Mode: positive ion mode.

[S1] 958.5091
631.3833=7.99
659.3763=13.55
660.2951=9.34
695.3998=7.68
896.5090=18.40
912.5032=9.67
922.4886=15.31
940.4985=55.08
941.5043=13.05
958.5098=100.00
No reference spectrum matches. Formula: undetermined. Mass differences fit H2O to 940.4985, 2 H2O to 922.4886, CH2O2 to 912.5032. Retention 5.9 min.

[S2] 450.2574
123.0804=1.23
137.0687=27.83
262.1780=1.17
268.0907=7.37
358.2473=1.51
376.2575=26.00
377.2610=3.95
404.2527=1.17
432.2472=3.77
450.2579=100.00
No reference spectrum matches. Formula candidates: C21H37N3NaO6+ (90% of fragment height). Mass differences fit H2O to 432.2472, C2H2O3 to 376.2575. Retention 5.9 min.

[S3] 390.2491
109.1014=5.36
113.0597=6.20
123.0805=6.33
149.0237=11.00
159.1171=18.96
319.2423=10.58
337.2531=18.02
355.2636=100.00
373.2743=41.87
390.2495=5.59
Best ion formula, uncertain: C19H36NO7+. This scan alone may not settle the call. Some main peaks are unassigned, so the spectrum may be mixed. Retention 6.1 min.

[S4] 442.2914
123.0417=6.63
150.0664=14.58 <C7H8N3O+>
170.0927=32.10 <C7H12N3O2+>
196.0719=25.88 <C8H10N3O3+>
214.0824=64.99 <C8H12N3O4+>
380.2913=45.73 <C21H38N3O3+ (loss of CH2O3)>
406.2704=7.01 <C22H36N3O4+ (loss of 2 H2O)>
424.2810=100.00 <C22H38N3O5+ (loss of H2O)>
425.2842=14.09
442.2916=64.45 <precursor>
C22H40N3O6+; most likely C22H39N3O6 as [M+H]+. No structure assigned. (p = 0.80). Retention 6.1 min.

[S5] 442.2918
101.0711=51.32 <C4H9N2O+>
104.0343=29.71 <C3H6NO3+>
186.0876=19.08 <C7H12N3O3+>
196.0719=34.35 <C8H10N3O3+>
214.0825=100.00 <C8H12N3O4+>
342.2276=5.40 <C18H32NO5+>
350.2810=7.51 <C20H36N3O2+ (loss of C2H4O4)>
406.2705=38.33 <C22H36N3O4+ (loss of 2 H2O)>
407.2745=5.60
424.2810=13.09 <C22H38N3O5+ (loss of H2O)>
C22H40N3O6+; most likely C22H39N3O6 as [M+H]+. No structure assigned. (p = 0.90). Retention 6.7 min.
Chance of each structure for C22H39N3O6 [M+H]+: CCCCCCCCCCCCCC(=O)NC(C(=O)NC1CCNC1=O)C(O)C(=O)O (in silico): 0.14; something else: 0.86

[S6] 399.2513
101.0962=13.09 <C6H13O+>
107.0856=5.37 <C8H11+>
109.1014=6.39 <C8H13+>
113.0598=8.48 <C6H9O2+>
123.0805=12.95 <C8H11O+>
143.0105=12.81 <C2H8O5P+>
199.0732=100.00 <C6H16O5P+>
243.0997=5.60 <C8H20O6P+>
296.2951=13.45
299.1623=20.43 <C12H28O6P+>
[M+H]+ of C18H39O7P, probably Tri(butoxyethyl)phosphate, CCCCOCCOP(=O)(OCCOCCCC)OCCOCCCC. (p = 0.90). Retention 7.5 min.
Chance of each structure for C18H39O7P [M+H]+: Tri(butoxyethyl)phosphate, CCCCOCCOP(=O)(OCCOCCCC)OCCOCCCC: 0.90; something else: 0.10

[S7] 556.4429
102.0677=4.02
123.0419=5.44
123.0805=6.71 <C8H11O+>
133.0861=100.00 <C6H13O3+>
177.1124=29.22 <C8H17O4+>
371.2282=20.10 <C16H35O9+>
[M+NH4]+ of C28H58O9; a weak lead is Octaethylene glycol monododecyl ether, CCCCCCCCCCCCOCCOCCOCCOCCOCCOCCOCCOCCO or something close to it. Class: Organooxygen compounds. (p = 0.66). Retention 7.8 min.
Chance of each structure for C28H58O9 [M+NH4]+: Octaethylene glycol monododecyl ether, CCCCCCCCCCCCOCCOCCOCCOCCOCCOCCOCCOCCO: 0.66; something else: 0.34

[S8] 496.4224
109.0648=8.81 <C7H9O+>
113.0599=10.82 <C6H9O2+>
121.1013=8.26 <C9H13+>
123.0417=14.37
123.0807=16.66 <C8H11O+>
133.0861=100.00
137.0571=9.05
137.0963=9.11 <C9H13O+>
177.1125=34.77
283.1754=53.81 <C12H27O7+>
C26H58NO7+; most likely C26H54O7 as [M+NH4]+. No structure assigned. (p = 0.86). Retention 7.8 min.
Chance of each structure for C26H54O7 [M+NH4]+: 3,6,9,12,15,18-Hexaoxadotriacontan-1-ol, CCCCCCCCCCCCCCOCCOCCOCCOCCOCCOCCO: 0.43; CCCCCCCCCCCCC(C)OCCOCCOCCOCCOCCOCCO (in silico): 0.07; something else: 0.50

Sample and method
Organism: Pseudomonas sp. GV021
Instrument: Q Exactive
Extract: methanol-water (1:1)
Material: culture supernatant
Strain: Pseudomonas sp. GV021
Method: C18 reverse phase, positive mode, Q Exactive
Medium: R2A
Data set: Populus trees 153 microbial isolates
Tags: Populus tree, Plant-microbiome
